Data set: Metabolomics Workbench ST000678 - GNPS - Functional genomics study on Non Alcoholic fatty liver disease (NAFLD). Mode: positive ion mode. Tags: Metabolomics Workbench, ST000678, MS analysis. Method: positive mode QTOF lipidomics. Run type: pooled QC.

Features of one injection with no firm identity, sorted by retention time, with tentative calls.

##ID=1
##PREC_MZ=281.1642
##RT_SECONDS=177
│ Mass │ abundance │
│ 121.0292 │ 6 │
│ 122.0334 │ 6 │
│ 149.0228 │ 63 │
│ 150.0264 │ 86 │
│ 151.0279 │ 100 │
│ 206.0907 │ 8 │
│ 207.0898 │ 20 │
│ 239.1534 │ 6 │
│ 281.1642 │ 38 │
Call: Best ion formula, uncertain: C16H23O4+. What was isolated is the M+2 isotope of that ion.

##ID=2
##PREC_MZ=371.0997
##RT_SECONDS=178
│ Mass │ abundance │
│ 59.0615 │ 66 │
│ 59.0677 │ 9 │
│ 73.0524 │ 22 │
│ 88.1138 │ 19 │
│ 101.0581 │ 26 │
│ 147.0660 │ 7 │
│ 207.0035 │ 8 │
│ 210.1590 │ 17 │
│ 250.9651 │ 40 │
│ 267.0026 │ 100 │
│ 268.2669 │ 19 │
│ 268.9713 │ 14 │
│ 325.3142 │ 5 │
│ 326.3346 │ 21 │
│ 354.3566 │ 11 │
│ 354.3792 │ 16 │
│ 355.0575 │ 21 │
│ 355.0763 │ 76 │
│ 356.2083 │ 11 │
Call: Reads as siloxane background ion.

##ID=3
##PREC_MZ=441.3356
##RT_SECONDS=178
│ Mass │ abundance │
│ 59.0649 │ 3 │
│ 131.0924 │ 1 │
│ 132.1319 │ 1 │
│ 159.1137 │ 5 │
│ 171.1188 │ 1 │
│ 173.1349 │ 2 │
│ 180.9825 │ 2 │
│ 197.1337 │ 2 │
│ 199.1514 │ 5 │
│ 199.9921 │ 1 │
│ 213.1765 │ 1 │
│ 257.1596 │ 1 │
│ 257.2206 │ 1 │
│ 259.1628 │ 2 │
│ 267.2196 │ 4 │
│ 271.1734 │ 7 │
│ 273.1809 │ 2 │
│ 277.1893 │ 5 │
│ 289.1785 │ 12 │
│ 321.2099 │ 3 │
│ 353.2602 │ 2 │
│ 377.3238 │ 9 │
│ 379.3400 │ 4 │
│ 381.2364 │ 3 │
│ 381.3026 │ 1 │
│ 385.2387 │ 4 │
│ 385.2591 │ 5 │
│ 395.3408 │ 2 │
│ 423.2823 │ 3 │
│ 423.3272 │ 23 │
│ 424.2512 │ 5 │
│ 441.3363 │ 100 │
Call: Ion formula C29H45O3+; adduct and structure open.

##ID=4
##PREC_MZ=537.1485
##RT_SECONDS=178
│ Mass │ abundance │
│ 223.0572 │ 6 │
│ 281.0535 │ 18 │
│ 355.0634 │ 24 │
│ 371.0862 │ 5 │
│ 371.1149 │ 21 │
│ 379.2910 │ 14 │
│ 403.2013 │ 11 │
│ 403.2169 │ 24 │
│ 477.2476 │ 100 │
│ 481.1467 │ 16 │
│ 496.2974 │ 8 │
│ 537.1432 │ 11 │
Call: Reads as siloxane background ion. A better scan would help confirm this.

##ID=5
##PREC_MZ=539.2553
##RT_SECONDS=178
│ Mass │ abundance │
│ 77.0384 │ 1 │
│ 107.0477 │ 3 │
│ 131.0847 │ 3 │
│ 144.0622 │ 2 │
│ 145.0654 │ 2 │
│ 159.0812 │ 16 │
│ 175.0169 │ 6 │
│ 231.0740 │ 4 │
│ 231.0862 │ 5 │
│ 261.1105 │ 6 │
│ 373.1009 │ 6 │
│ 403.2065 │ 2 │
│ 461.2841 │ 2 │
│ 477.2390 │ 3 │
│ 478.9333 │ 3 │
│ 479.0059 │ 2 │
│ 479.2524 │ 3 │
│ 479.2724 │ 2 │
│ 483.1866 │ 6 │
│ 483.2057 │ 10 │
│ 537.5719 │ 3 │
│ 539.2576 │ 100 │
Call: Small ions: 131.0847 C10H11+, 77.0384 C6H5+.

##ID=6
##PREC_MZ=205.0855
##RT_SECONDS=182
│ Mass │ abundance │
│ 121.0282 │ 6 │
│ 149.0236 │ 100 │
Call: Likely Monobutyl phthalate, CCCCOC(=O)c1ccccc1C(=O)O or a close isomer (C12H14O4, [M+H-H2O]+). Class: Benzene and substituted derivatives.
Peaks: 121.0282 = C7H5O2+; 149.0236 = C8H5O3+
Structure candidates for C12H14O4 [M+H-H2O]+, most likely first: Monobutyl phthalate, CCCCOC(=O)c1ccccc1C(=O)O 38%; none of these 62%

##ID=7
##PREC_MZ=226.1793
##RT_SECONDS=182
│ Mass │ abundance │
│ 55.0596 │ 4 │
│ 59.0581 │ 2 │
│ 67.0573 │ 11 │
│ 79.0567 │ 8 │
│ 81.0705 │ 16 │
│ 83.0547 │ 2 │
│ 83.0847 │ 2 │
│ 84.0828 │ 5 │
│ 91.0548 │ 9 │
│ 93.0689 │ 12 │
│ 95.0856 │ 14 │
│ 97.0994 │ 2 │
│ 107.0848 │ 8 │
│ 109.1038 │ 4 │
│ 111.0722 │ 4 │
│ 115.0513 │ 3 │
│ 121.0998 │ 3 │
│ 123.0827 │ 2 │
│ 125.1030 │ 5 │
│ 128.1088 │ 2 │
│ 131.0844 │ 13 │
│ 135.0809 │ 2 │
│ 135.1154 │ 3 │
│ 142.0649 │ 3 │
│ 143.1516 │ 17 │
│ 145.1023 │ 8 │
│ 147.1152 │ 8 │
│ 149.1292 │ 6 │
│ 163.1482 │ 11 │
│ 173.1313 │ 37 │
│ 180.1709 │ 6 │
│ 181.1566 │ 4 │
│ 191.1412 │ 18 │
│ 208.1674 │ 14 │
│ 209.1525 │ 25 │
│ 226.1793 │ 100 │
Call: Ion formula C13H24NO2+; adduct and structure open. A better scan would help confirm this.

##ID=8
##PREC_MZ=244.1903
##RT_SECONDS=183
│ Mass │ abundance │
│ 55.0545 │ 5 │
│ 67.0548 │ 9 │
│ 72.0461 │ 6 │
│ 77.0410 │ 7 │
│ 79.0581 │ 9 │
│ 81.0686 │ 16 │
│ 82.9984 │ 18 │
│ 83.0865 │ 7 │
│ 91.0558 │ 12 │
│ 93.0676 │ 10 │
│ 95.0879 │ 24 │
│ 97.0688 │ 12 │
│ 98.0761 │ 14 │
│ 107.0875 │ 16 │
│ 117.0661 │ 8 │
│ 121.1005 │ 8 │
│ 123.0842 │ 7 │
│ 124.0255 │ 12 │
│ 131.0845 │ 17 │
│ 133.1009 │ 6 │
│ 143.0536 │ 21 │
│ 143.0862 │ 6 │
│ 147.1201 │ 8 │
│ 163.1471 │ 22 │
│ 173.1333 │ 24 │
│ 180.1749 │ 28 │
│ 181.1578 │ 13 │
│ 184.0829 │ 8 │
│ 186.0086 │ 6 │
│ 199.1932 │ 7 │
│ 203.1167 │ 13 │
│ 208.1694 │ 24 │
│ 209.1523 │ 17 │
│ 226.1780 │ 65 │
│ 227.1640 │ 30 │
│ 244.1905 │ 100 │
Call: Likely formula C13H25NO3 ([M+H]+, ion C13H26NO3+).

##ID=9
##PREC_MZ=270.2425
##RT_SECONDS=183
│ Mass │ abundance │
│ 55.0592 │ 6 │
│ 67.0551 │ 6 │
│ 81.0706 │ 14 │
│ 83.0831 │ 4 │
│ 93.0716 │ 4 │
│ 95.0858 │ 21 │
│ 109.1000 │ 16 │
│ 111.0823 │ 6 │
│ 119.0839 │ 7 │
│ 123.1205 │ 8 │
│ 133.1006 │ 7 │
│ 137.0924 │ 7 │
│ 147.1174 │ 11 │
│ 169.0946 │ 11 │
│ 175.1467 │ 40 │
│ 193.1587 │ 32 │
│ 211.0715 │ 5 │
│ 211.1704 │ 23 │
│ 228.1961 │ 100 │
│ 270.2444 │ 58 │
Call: Neutral losses: C3H6 to 228.1961. Small ions: 95.0858 C7H11+, 81.0706 C6H9+, 67.0551 C5H7+.

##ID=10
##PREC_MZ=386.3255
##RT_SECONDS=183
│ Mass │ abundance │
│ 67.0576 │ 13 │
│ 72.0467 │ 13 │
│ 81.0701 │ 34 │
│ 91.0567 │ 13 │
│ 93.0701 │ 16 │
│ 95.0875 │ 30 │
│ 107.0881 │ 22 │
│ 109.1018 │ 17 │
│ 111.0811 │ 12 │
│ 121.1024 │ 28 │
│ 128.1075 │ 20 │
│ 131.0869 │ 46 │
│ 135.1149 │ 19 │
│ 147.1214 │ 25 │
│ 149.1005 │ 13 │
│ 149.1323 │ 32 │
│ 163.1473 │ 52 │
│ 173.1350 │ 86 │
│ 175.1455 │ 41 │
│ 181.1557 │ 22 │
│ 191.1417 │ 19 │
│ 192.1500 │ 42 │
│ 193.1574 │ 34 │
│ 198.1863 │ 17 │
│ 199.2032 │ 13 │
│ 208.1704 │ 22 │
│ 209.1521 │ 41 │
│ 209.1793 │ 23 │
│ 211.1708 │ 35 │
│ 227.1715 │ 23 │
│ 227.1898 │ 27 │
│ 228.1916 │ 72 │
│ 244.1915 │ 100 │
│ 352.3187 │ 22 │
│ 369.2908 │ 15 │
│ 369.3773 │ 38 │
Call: Best ion formula, uncertain: C22H44NO4+. A better scan would help confirm this.

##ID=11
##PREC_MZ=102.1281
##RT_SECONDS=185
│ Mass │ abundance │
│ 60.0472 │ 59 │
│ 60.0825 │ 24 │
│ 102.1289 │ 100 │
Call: Best ion formula, uncertain: C6H16N+.

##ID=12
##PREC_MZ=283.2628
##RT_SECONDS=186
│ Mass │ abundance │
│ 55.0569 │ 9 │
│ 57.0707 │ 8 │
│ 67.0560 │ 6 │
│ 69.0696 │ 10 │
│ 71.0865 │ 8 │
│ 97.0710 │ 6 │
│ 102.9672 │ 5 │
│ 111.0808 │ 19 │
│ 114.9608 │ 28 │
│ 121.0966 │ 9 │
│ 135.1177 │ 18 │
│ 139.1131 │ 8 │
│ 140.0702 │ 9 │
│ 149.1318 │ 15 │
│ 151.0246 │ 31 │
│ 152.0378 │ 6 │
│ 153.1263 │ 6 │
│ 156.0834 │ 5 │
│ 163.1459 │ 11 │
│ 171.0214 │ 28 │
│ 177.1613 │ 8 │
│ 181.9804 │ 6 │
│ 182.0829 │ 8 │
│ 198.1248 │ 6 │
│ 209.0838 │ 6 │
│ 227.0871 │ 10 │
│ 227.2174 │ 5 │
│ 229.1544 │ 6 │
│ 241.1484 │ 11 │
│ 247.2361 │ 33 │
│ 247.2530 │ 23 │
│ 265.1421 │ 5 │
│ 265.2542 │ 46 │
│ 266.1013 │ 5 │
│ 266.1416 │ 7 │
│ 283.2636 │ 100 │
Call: Ion formula C18H35O2+; adduct and structure open.

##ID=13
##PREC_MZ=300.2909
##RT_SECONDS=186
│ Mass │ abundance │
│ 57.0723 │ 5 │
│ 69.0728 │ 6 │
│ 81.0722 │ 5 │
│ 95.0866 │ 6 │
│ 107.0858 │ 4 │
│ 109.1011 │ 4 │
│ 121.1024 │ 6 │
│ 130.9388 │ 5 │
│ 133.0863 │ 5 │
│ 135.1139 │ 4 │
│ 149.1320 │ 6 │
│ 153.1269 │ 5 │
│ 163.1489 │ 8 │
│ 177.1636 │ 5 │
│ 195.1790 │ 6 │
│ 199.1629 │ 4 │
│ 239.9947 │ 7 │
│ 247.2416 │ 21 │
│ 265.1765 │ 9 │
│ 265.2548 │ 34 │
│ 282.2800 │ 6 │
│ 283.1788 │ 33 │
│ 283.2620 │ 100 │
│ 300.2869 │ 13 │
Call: No confident match or formula.

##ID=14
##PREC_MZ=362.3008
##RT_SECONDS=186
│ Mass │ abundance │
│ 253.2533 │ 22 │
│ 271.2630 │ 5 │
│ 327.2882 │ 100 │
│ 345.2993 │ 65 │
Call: Ranked ion formulas (unconfirmed): C18H40N3O4+ 0.58. Assuming C18H40N3O4+: main product ions: 271.2630 C17H35O2+, 253.2533 C17H33O+.

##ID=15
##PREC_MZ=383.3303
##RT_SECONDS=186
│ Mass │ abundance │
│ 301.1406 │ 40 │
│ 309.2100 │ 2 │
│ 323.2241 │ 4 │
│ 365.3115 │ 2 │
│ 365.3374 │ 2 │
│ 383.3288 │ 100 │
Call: Best ion formula, uncertain: C27H43O+. The call may need more than this one scan.

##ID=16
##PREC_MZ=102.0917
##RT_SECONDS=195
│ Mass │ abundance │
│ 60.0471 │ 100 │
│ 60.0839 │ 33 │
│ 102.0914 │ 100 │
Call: Best ion formula, uncertain: C5H12NO+.
